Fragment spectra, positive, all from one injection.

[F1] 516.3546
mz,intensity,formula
239.055,999,C11H11O6+
149.060,795,C9H9O2+
125.024,230,C6H5O3+
221.045,217,C11H9O5+
195.066,184,C10H11O4+
177.055,171,C10H9O3+
251.128,118,C14H19O4+
295.118,117,
193.051,86,C10H9O4+
240.058,75,
211.060,71,C10H11O5+
277.107,60,C15H17O5+
351.181,50,
115.039,46,C5H7O3+
175.039,35,
167.071,32,
181.087,32,
150.063,28,
165.055,27,
87.044,23,
147.044,22,
249.113,20,
Result: Ion C27H50NO8+, likely [M+NH4]+ of C27H46O8; structure open. This scan alone may not settle the call. Confidence 0.74. RT = 450 s

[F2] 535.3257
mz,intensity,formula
535.326,999,C28H48NaO8+ precursor
479.261,224,C24H40NaO8+
480.265,134,
97.065,66,C6H9O+
135.119,57,
138.063,49,
Result: Best ion formula, uncertain: C28H48NaO8+. This scan alone may not settle the call. Confidence 0.72. RT = 456 s

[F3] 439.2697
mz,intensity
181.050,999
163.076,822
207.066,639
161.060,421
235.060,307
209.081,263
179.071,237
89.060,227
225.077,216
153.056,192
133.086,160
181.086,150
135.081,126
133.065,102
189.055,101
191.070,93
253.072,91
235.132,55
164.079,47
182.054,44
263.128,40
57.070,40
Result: Ranked ion formulas (unconfirmed): C24H39O7+ (score 0.85, explains 88%). If C24H39O7+: fragments: 263.128 C15H19O4+, 253.072 C12H13O6+, 235.132 C14H19O3+, 235.060 C12H11O5+, 225.077 C11H13O5+, 209.081 C11H13O4+, 207.066 C11H11O4+, 191.070 C11H11O3+, 189.055 C11H9O3+, 181.086 C10H13O3+, 181.050 C9H9O4+, 179.071 C10H11O3+, 163.076 C10H11O2+, 161.060 C10H9O2+, 153.056 C8H9O3+, 135.081 C9H11O+, 133.065 C9H9O+. RT = 457 s

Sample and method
Organism: Homo sapiens
Mass spectrometer: Q Exactive
Preparation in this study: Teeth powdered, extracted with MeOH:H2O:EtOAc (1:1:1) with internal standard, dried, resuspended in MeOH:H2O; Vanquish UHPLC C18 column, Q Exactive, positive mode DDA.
This injection: material: tooth crown (enamel and dentin); treatment: hydrogen peroxide bleaching; method: C18 LC-MS/MS positive mode DDA, Q Exactive
Project: phase 3 300 human teeth samples
